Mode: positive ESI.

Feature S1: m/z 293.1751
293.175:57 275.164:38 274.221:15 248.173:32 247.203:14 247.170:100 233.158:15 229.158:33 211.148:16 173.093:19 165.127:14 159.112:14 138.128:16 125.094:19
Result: C17H25O4+; most likely C17H24O4 as [M+H]+. No structure assigned. Retention 3.9 min.

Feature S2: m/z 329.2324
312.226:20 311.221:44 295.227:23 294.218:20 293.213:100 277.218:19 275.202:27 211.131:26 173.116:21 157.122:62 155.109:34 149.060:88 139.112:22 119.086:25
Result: C18H33O5+; most likely C18H32O5 as [M+H]+. No structure assigned. This scan alone may not settle the call. Retention 4.5 min.
Peak formulas, by exact mass: 119.086 C9H11+; 139.112 C9H15O+; 149.060 C9H9O2+; 157.122 C9H17O2+; 275.202 C18H27O2+; 293.213 C18H29O3+; 311.221 C18H31O4+

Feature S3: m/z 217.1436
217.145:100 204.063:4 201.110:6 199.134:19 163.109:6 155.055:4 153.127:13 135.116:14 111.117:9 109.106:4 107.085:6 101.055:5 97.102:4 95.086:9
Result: Ion formula C11H21O4+; adduct and structure open. Retention 4.0 min.

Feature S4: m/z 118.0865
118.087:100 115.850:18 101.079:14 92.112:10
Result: Tentative composition C5H12NO2+. Retention 4.9 min.

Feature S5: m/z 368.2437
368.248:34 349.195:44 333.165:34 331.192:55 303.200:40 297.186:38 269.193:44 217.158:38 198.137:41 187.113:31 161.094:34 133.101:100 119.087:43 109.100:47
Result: Tentative composition C20H34NO5+. Some main peaks are unassigned, so the spectrum may be mixed. Retention 4.6 min.

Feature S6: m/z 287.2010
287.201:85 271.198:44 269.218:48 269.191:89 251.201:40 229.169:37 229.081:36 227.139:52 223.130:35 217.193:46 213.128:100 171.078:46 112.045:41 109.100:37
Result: Ion formula C19H27O2+; adduct and structure open. Some main peaks are unassigned, so the spectrum may be mixed. Retention 5.8 min.

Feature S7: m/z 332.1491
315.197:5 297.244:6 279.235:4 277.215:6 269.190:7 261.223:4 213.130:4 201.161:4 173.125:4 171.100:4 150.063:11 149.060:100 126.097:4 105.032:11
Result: Tentative composition C18H22NO5+. Retention 5.1 min.
Peak formulas, by exact mass: 105.032 C7H5O+; 149.060 C9H9O2+

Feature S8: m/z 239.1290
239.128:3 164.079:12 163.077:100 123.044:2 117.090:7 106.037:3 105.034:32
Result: Tentative composition C13H19O4+. This scan alone may not settle the call. Retention 4.1 min.

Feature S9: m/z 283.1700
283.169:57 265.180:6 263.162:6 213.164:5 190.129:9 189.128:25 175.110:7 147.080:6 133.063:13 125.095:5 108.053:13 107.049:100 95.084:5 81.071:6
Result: C19H23O2+; most likely C19H22O2 as [M+H]+. No structure assigned. Retention 4.5 min.
Peak formulas, by exact mass: 81.071 C6H9+; 107.049 C7H7O+; 147.080 C10H11O+; 189.128 C13H17O+; 213.164 C16H21+; 283.169 precursor

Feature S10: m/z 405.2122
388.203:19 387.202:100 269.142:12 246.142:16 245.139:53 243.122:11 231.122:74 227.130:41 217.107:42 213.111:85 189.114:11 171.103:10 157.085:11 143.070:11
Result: Tentative composition C19H33O9+. Retention 3.9 min.
Peak formulas, by exact mass: 143.070 C7H11O3+; 157.085 C8H13O3+; 213.111 C11H17O4+; 217.107 C10H17O5+; 231.122 C11H19O5+; 243.122 C12H19O5+; 245.139 C12H21O5+; 387.202 C19H31O8+

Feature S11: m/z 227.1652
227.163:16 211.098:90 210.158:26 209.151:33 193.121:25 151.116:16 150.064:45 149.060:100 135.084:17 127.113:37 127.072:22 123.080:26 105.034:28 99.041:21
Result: Tentative composition C13H23O3+. Some main peaks are unassigned, so the spectrum may be mixed. Retention 3.9 min.

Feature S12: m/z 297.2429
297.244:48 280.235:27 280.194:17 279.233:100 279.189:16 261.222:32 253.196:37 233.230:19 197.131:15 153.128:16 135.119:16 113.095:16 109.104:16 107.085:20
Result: Ion formula C18H33O3+; adduct and structure open. Retention 5.3 min.

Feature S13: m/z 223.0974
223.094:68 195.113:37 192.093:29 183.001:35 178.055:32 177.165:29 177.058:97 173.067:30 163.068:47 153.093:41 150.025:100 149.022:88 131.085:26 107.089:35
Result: By mass alone: 131.085 C10H11+. Retention 4.7 min.

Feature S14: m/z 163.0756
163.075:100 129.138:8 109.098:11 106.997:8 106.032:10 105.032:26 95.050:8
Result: Tentative composition C10H11O2+. This scan alone may not settle the call. Retention 5.9 min.

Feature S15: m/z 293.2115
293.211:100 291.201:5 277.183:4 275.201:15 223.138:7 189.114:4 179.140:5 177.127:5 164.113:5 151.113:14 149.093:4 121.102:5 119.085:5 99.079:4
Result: Ion formula C18H29O3+; adduct and structure open. Retention 5.7 min.

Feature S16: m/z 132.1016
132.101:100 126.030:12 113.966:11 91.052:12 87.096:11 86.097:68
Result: C6H14NO2+; most likely C6H13NO2 as [M+H]+. No structure assigned. Retention 4.4 min.
Peak formulas, by exact mass: 86.097 C5H12N+; 132.101 precursor
Ranked candidates for C6H13NO2 [M+H]+: Leucine, CC(C)CC(N)C(=O)O: 0.26; none of these: 0.74

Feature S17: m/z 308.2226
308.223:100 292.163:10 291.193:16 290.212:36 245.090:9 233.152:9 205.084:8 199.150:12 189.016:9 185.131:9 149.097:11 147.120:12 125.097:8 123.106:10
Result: Ion formula C18H30NO3+; adduct and structure open. This scan alone may not settle the call. Retention 3.8 min.

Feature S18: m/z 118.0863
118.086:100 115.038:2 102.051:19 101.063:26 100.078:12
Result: Ion formula C5H12NO2+; adduct and structure open. Retention 3.8 min.

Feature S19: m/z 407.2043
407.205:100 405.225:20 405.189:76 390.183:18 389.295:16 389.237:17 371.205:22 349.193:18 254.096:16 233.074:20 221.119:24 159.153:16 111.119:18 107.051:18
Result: Unknown. Retention 3.8 min.

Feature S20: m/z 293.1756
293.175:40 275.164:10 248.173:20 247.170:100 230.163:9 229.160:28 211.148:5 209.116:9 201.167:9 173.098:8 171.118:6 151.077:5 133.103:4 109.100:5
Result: C17H25O4+; most likely C17H24O4 as [M+H]+. No structure assigned. This scan alone may not settle the call. Retention 3.9 min.
Peak formulas, by exact mass: 171.118 C13H15+; 209.116 C12H17O3+; 211.148 C16H19+; 229.160 C16H21O+; 247.170 C16H23O2+; 275.164 C17H23O3+; 293.175 precursor

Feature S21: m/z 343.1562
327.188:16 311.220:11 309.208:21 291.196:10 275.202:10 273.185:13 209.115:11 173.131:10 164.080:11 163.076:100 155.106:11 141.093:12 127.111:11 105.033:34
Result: [M+H]+ of C20H22O5; a weak lead is Di(propylene glycol) dibenzoate, CC(COCC(C)OC(=O)c1ccccc1)OC(=O)c1ccccc1 or something close to it. Retention 3.8 min.
Peak formulas, by exact mass: 105.033 C7H5O+; 127.111 C8H15O+; 155.106 C9H15O2+; 163.076 C10H11O2+
Ranked candidates for C20H22O5 [M+H]+: Di(propylene glycol) dibenzoate, CC(COCC(C)OC(=O)c1ccccc1)OC(=O)c1ccccc1: 0.40; none of these: 0.60

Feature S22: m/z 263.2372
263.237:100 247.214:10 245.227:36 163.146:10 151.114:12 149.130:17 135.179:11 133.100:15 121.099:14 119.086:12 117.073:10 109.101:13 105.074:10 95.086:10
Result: Ion formula C18H31O+; adduct and structure open. Retention 6.3 min.

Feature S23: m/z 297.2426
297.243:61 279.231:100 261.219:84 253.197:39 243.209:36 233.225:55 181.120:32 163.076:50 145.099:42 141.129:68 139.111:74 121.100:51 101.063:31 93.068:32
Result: Ion formula C18H33O3+; adduct and structure open. This scan alone may not settle the call. Retention 5.1 min.

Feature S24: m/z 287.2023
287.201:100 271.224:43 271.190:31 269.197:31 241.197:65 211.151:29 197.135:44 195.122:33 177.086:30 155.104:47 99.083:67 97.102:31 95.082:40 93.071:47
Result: Tentative composition C19H27O2+. This scan alone may not settle the call. Some main peaks are unassigned, so the spectrum may be mixed. Retention 4.6 min.

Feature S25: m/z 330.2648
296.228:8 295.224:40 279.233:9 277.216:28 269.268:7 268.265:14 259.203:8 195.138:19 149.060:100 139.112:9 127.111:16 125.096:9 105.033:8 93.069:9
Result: Tentative composition C18H36NO4+. Retention 5.4 min.
Peak formulas, by exact mass: 93.069 C7H9+; 105.033 C7H5O+; 125.096 C8H13O+; 127.111 C8H15O+; 139.112 C9H15O+; 149.060 C9H9O2+; 277.216 C18H29O2+

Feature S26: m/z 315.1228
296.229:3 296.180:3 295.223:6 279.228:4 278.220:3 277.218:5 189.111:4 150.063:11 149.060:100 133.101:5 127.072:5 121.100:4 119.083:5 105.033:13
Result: C18H19O5+; most likely C18H18O5 as [M+H]+. No structure assigned. Retention 4.3 min.
Peak formulas, by exact mass: 105.033 C7H5O+; 121.100 C9H13+; 133.101 C10H13+; 149.060 C9H9O2+
Ranked candidates for C18H18O5 [M+H]+: Diethylene glycol dibenzoate, O=C(OCCOCCOC(=O)c1ccccc1)c1ccccc1: 0.43; none of these: 0.57

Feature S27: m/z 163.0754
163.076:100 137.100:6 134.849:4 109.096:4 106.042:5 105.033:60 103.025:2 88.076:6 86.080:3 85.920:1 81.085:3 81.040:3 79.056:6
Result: C10H11O2+; most likely C10H10O2 as [M+H]+. No structure assigned. Retention 5.9 min.
Peak formulas, by exact mass: 105.033 C7H5O+; 163.076 precursor
Ranked candidates for C10H10O2 [M+H]+: Allyl benzoate, C=CCOC(=O)c1ccccc1: 0.39; Benzoylacetone, CC(=O)CC(=O)c1ccccc1: 0.17; 1-(7-methoxycyclohepta-1,3,4,6-tetraen-1-yl)ethanone, COC1=CC=C=CC=C1C(C)=O: 0.13; none of these: 0.31

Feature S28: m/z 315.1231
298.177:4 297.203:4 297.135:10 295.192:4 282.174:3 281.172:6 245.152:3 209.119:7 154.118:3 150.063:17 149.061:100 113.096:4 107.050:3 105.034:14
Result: C18H19O5+; most likely C18H18O5 as [M+H]+. No structure assigned. Retention 3.8 min.

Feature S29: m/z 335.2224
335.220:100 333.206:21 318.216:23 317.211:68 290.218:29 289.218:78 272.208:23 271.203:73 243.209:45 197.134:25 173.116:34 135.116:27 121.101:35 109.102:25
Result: Ion formula C20H31O4+; adduct and structure open. This scan alone may not settle the call. Retention 5.0 min.

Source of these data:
Organism: Homo sapiens
Mass spectrometer: maXis
Study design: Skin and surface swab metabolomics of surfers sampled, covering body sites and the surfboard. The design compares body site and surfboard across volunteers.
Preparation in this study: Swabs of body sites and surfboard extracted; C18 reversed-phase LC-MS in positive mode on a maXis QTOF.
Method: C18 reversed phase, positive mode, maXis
Material: surfboard surface swab
Dataset: Surferbiome Ireland
MassIVE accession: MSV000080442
